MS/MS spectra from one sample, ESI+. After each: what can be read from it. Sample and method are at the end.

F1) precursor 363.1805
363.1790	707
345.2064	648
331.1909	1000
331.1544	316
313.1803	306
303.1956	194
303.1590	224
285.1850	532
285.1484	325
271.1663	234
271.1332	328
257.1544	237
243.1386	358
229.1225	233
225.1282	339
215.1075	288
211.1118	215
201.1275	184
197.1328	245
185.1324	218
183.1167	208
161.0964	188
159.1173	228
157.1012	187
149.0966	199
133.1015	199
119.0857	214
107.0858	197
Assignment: Likely formula C20H26O6 ([M+H]+, ion C20H27O6+). It comes off at 9.6 min.
Peaks:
363.1790 C20H27O6+ precursor
331.1544 C19H23O5+ (CH4O lost)
303.1590 C18H23O4+ (C2H4O2 lost)
285.1850 C19H25O2+ (CH2O4 lost)
285.1484 C18H21O3+ (C2H6O3 lost)
271.1332 C17H19O3+ (C3H8O3 lost)
257.1544 C17H21O2+
243.1386 C16H19O2+
229.1225 C15H17O2+
225.1282 C16H17O+
215.1075 C14H15O2+
211.1118 C15H15O+
201.1275 C14H17O+
197.1328 C15H17+
185.1324 C14H17+
183.1167 C14H15+
161.0964 C11H13O+
159.1173 C12H15+
157.1012 C12H13+
149.0966 C10H13O+
133.1015 C10H13+
119.0857 C9H11+
107.0858 C8H11+

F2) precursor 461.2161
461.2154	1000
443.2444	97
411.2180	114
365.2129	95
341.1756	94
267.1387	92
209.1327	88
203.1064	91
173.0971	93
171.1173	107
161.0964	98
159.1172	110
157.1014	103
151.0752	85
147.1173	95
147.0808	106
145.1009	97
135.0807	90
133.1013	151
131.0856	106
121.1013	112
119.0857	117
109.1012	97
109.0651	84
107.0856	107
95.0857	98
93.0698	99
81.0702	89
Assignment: Best ion formula, uncertain: C25H33O8+. A better scan would help confirm this. It comes off at 9.8 min.
Peaks:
461.2154 C25H33O8+ precursor
341.1756 C21H25O4+
267.1387 C18H19O2+
209.1327 C16H17+
203.1064 C13H15O2+
173.0971 C12H13O+
171.1173 C13H15+
161.0964 C11H13O+
159.1172 C12H15+
157.1014 C12H13+
151.0752 C9H11O2+
147.1173 C11H15+
147.0808 C10H11O+
145.1009 C11H13+
135.0807 C9H11O+
133.1013 C10H13+
131.0856 C10H11+
121.1013 C9H13+
119.0857 C9H11+
109.1012 C8H13+
109.0651 C7H9O+
107.0856 C8H11+
95.0857 C7H11+
93.0698 C7H9+
81.0702 C6H9+

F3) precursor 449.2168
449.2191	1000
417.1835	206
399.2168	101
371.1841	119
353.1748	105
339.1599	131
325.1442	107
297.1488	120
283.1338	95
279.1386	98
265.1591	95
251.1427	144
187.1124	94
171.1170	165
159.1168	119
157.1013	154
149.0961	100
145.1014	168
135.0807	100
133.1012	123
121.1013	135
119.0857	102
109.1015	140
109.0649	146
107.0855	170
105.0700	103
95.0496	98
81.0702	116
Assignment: Best ion formula, uncertain: C24H33O8+. It comes off at 9.8 min.
Peaks:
449.2191 C24H33O8+ precursor
353.1748 C22H25O4+ (C2H8O4 lost)
339.1599 C21H23O4+
297.1488 C19H21O3+
283.1338 C18H19O3+
265.1591 C19H21O+
251.1427 C18H19O+
187.1124 C13H15O+
171.1170 C13H15+
159.1168 C12H15+
157.1013 C12H13+
149.0961 C10H13O+
145.1014 C11H13+
135.0807 C9H11O+
133.1012 C10H13+
121.1013 C9H13+
119.0857 C9H11+
109.1015 C8H13+
109.0649 C7H9O+
107.0855 C8H11+
105.0700 C8H9+
95.0496 C6H7O+
81.0702 C6H9+

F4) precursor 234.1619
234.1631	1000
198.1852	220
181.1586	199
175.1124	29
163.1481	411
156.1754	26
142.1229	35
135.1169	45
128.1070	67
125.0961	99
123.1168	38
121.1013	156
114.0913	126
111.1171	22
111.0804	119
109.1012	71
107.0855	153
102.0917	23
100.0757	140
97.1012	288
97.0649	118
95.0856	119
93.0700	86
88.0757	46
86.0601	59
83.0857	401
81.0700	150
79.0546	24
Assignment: Best ion formula, uncertain: C12H25ClNO+. It comes off at 9.8 min.
Possible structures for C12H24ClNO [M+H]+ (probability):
12-chlorododecanamide, NC(=O)CCCCCCCCCCCCl: 0.37
other: 0.63
Peaks:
234.1631 C12H25ClNO+ precursor
198.1852 C12H24NO+ (HCl lost)
156.1754 C10H22N+ (C2H3ClO lost)
142.1229 C8H16NO+ (C4H9Cl lost)
128.1070 C7H14NO+
125.0961 C8H13O+
123.1168 C9H15+
121.1013 C9H13+
114.0913 C6H12NO+
111.1171 C8H15+
111.0804 C7H11O+
109.1012 C8H13+
107.0855 C8H11+
102.0917 C5H12NO+
100.0757 C5H10NO+
97.1012 C7H13+
97.0649 C6H9O+
95.0856 C7H11+
93.0700 C7H9+
88.0757 C4H10NO+
86.0601 C4H8NO+
83.0857 C6H11+
81.0700 C6H9+
79.0546 C6H7+

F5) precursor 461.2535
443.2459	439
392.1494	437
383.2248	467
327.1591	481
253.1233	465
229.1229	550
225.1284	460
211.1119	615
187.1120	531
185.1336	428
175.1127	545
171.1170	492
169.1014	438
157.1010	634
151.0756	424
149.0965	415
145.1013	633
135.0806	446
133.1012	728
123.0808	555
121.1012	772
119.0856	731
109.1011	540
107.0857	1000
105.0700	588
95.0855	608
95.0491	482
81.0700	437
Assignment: Likely formula C26H36O7 ([M+H]+, ion C26H37O7+). It comes off at 9.8 min.
Peaks:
327.1591 C20H23O4+
253.1233 C17H17O2+
229.1229 C15H17O2+
225.1284 C16H17O+
211.1119 C15H15O+
187.1120 C13H15O+
185.1336 C14H17+
175.1127 C12H15O+
171.1170 C13H15+
169.1014 C13H13+
157.1010 C12H13+
151.0756 C9H11O2+
149.0965 C10H13O+
145.1013 C11H13+
135.0806 C9H11O+
133.1012 C10H13+
123.0808 C8H11O+
121.1012 C9H13+
119.0856 C9H11+
109.1011 C8H13+
107.0857 C8H11+
105.0700 C8H9+
95.0855 C7H11+
95.0491 C6H7O+
81.0700 C6H9+

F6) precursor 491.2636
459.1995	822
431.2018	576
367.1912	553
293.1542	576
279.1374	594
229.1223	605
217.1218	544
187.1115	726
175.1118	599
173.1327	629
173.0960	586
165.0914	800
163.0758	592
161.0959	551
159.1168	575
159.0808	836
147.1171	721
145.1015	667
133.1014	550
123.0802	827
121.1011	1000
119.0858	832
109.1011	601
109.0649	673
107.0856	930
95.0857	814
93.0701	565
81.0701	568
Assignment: Best ion formula, uncertain: C27H39O8+. It comes off at 9.9 min.
Peaks:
229.1223 C15H17O2+
217.1218 C14H17O2+
187.1115 C13H15O+
175.1118 C12H15O+
173.1327 C13H17+
173.0960 C12H13O+
165.0914 C10H13O2+
163.0758 C10H11O2+
161.0959 C11H13O+
159.1168 C12H15+
159.0808 C11H11O+
147.1171 C11H15+
145.1015 C11H13+
133.1014 C10H13+
123.0802 C8H11O+
121.1011 C9H13+
119.0858 C9H11+
109.1011 C8H13+
109.0649 C7H9O+
107.0856 C8H11+
95.0857 C7H11+
93.0701 C7H9+
81.0701 C6H9+

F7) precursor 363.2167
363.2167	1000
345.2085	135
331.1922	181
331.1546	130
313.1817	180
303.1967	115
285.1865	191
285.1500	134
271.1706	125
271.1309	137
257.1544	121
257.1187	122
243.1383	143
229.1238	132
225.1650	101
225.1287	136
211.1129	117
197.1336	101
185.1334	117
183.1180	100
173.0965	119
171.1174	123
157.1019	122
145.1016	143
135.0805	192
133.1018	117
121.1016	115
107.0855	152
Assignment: The ion is C21H31O5+. It comes off at 9.9 min.

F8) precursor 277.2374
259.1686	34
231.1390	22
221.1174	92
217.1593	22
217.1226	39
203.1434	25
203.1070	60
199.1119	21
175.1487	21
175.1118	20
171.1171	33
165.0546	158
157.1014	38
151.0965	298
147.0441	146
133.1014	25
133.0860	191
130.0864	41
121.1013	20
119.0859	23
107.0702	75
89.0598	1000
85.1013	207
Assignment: Tentatively 2-[2-(2-nonoxyethoxy)ethoxy]ethanol, CCCCCCCCCOCCOCCOCCO (C15H32O4, [M+H]+). Likely class: Organooxygen compounds. It comes off at 10.1 min.
Possible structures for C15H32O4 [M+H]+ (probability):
2-[2-(2-nonoxyethoxy)ethoxy]ethanol, CCCCCCCCCOCCOCCOCCO: 0.60
other: 0.40
Peaks:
151.0965 C6H15O4+
107.0702 C4H11O3+
85.1013 C6H13+

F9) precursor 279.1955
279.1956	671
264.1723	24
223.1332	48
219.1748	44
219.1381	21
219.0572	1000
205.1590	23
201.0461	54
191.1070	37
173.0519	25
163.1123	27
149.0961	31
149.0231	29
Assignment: Best ion formula, uncertain: C17H27O3+. It comes off at 10.1 min.

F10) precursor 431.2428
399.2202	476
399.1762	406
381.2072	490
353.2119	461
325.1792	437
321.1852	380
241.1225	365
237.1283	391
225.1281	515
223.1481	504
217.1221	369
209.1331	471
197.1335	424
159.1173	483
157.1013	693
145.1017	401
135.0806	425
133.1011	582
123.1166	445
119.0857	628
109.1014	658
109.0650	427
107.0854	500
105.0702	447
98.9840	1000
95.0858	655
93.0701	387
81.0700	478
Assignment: Likely formula C25H34O6 ([M+H]+, ion C25H35O6+). It comes off at 10.1 min.
Peaks:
381.2072 C24H29O4+ (CH6O2 lost)
353.2119 C23H29O3+ (C2H6O3 lost)
325.1792 C21H25O3+
321.1852 C22H25O2+
241.1225 C16H17O2+
237.1283 C17H17O+
225.1281 C16H17O+
223.1481 C17H19+
217.1221 C14H17O2+
209.1331 C16H17+
197.1335 C15H17+
159.1173 C12H15+
157.1013 C12H13+
145.1017 C11H13+
135.0806 C9H11O+
133.1011 C10H13+
123.1166 C9H15+
119.0857 C9H11+
109.1014 C8H13+
109.0650 C7H9O+
107.0854 C8H11+
105.0702 C8H9+
95.0858 C7H11+
93.0701 C7H9+
81.0700 C6H9+

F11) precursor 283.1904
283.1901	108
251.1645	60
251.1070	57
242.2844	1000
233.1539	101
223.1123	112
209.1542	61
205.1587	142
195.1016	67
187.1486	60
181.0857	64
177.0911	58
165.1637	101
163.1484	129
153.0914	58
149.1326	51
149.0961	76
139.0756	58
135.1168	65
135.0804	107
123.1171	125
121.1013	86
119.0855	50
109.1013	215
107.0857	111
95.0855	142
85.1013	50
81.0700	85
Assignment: Best ion formula, uncertain: C16H27O4+. It comes off at 10.1 min.
Peaks:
283.1901 C16H27O4+ precursor
251.1645 C15H23O3+ (CH4O lost)
233.1539 C15H21O2+ (CH6O2 lost)
209.1542 C13H21O2+ (C3H6O2 lost)
205.1587 C14H21O+ (C2H6O3 lost)
195.1016 C11H15O3+ (C5H12O lost)
187.1486 C14H19+ (C2H8O4 lost)
181.0857 C10H13O3+
165.1637 C12H21+
163.1484 C12H19+
153.0914 C9H13O2+
149.1326 C11H17+
149.0961 C10H13O+
139.0756 C8H11O2+
135.1168 C10H15+
135.0804 C9H11O+
123.1171 C9H15+
121.1013 C9H13+
119.0855 C9H11+
109.1013 C8H13+
107.0857 C8H11+
95.0855 C7H11+
85.1013 C6H13+
81.0700 C6H9+

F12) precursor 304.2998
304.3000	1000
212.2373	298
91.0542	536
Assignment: Benzododecinium, CCCCCCCCCCCC[N+](C)(C)Cc1ccccc1 or a close isomer (C21H38N, [M]+). It comes off at 10.2 min.
Possible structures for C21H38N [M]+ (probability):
Benzododecinium, CCCCCCCCCCCC[N+](C)(C)Cc1ccccc1: 0.97
other: 0.03
Peaks:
304.3000 C21H38N+ precursor
212.2373 C14H30N+ (C7H8 lost)
91.0542 C7H7+

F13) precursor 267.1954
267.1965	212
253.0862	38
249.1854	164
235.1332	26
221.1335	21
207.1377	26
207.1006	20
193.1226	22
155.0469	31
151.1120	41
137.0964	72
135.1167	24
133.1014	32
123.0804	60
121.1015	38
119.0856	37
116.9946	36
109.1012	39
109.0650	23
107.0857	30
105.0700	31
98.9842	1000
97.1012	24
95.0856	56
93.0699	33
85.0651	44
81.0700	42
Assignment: The ion is C16H27O3+. Much of the strong signal is not assigned to this ion. It comes off at 10.2 min.

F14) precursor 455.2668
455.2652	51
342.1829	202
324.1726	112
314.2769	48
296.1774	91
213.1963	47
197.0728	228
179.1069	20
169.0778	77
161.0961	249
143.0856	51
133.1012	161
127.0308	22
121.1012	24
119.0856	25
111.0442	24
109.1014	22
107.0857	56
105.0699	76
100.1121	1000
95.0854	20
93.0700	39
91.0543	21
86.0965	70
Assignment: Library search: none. No confident formula. By mass alone: 143.0856 C11H11+, 133.1012 C10H13+, 107.0857 C8H11+, 105.0699 C8H9+, 100.1121 C6H14N+, 86.0965 C5H12N+. It comes off at 10.2 min.

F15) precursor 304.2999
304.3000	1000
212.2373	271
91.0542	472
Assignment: Benzododecinium, CCCCCCCCCCCC[N+](C)(C)Cc1ccccc1 or a close isomer (C21H38N, [M]+). It comes off at 10.2 min.
Possible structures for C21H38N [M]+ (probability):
Benzododecinium, CCCCCCCCCCCC[N+](C)(C)Cc1ccccc1: 0.97
other: 0.03
Peaks:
304.3000 C21H38N+ precursor
212.2373 C14H30N+ (C7H8 lost)
91.0542 C7H7+

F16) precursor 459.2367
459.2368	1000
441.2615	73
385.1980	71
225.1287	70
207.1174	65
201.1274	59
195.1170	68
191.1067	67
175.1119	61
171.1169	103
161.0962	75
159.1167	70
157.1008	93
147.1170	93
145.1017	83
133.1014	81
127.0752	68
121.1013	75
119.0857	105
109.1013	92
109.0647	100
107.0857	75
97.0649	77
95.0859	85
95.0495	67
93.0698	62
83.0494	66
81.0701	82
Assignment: Best ion formula, uncertain: C26H35O7+. A better scan would help confirm this. It comes off at 10.3 min.
Possible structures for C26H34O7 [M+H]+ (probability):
COC(=O)C12CC(C)(O)C(=O)C(C)(CC3C(C)=C4CC(=O)OC(C)(C)C4=CCC31C)C21CO1: 0.06
Berkeleyone B, C=C1C2(C)CC3C4(C)CCC(=O)OC(C)(C)C4=CCC3(C)C1(C(=O)OC)C(=O)C(C)(O)C2=O: 0.06
Asperterpene M, C=C1CC2C3(C)CCC(=O)C(C)(C)C3C(=O)CC2(C)C2(C(=O)OC)C(=O)C(C)OC(=O)C12C: 0.03
other: 0.85
Peaks:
459.2368 C26H35O7+ precursor
207.1174 C16H15+
201.1274 C14H17O+
195.1170 C15H15+
191.1067 C12H15O2+
175.1119 C12H15O+
171.1169 C13H15+
161.0962 C11H13O+
159.1167 C12H15+
157.1008 C12H13+
147.1170 C11H15+
145.1017 C11H13+
133.1014 C10H13+
127.0752 C7H11O2+
121.1013 C9H13+
119.0857 C9H11+
109.1013 C8H13+
109.0647 C7H9O+
107.0857 C8H11+
97.0649 C6H9O+
95.0859 C7H11+
95.0495 C6H7O+
93.0698 C7H9+
83.0494 C5H7O+
81.0701 C6H9+

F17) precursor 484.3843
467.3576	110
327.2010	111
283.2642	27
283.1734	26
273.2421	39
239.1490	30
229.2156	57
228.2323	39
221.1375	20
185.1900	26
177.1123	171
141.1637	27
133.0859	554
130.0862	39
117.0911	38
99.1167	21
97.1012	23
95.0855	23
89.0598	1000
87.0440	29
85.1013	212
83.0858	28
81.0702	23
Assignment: Tentatively CCCCCCCCCCOCCOCCOCCOCCOCCOCCOCCO or a related isomer (C24H50O8, [M+NH4]+). Likely class: Organooxygen compounds. It comes off at 10.3 min.
Possible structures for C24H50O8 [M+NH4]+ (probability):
CCCCCCCCCCOCCOCCOCCOCCOCCOCCOCCO: 0.65
other: 0.35
Peaks:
467.3576 C24H51O8+ (NH3 lost)
327.2010 C14H31O8+
229.2156 C14H29O2+
177.1123 C8H17O4+
133.0859 C6H13O3+
89.0598 C4H9O2+
85.1013 C6H13+

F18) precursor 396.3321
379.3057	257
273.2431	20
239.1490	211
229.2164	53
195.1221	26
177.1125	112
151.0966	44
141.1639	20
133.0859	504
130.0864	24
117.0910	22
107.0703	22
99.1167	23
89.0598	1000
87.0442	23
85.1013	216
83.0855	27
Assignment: Tentatively 2-[2-[2-[2-(2-decoxyethoxy)ethoxy]ethoxy]ethoxy]ethanol, CCCCCCCCCCOCCOCCOCCOCCOCCO or a related isomer (C20H42O6, [M+NH4]+). Likely class: Organooxygen compounds. It comes off at 10.4 min.
Possible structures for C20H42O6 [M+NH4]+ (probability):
2-[2-[2-[2-(2-decoxyethoxy)ethoxy]ethoxy]ethoxy]ethanol, CCCCCCCCCCOCCOCCOCCOCCOCCO: 0.51
CCCCC(C)CCCCOCCOCCOCCOCCOCCO: 0.06
CCCCCCC(C)CCOCCOCCOCCOCCOCCO: 0.05
CC(C)CCCCCCCOCCOCCOCCOCCOCCO: 0.04
CCCCCC(C)CCCOCCOCCOCCOCCOCCO: 0.04
other: 0.30
Peaks:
379.3057 C20H43O6+ (NH3 lost)
239.1490 C10H23O6+
177.1125 C8H17O4+
151.0966 C6H15O4+
133.0859 C6H13O3+
89.0598 C4H9O2+
85.1013 C6H13+

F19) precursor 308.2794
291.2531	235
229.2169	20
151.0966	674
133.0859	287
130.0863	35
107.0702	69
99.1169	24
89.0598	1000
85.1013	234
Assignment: Tentatively 2-[2-(2-decoxyethoxy)ethoxy]ethanol, CCCCCCCCCCOCCOCCOCCO or a related isomer (C16H34O4, [M+NH4]+). It comes off at 10.4 min.
Possible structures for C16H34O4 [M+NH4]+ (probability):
2-[2-(2-decoxyethoxy)ethoxy]ethanol, CCCCCCCCCCOCCOCCOCCO: 0.56
2-[2-[2-(8-methylnonoxy)ethoxy]ethoxy]ethanol, CC(C)CCCCCCCOCCOCCOCCO: 0.11
other: 0.33
Peaks:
291.2531 C16H35O4+ (NH3 lost)
151.0966 C6H15O4+
107.0702 C4H11O3+
85.1013 C6H13+

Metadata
Source given for the study: environmental samples
MS platform: Q Exactive
Preparation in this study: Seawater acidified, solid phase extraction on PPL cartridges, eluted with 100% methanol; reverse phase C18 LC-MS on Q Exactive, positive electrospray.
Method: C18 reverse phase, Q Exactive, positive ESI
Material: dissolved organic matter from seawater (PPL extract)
Extract: solid phase extraction (PPL), methanol
Data set: Lab ETNP 2017 and 2018
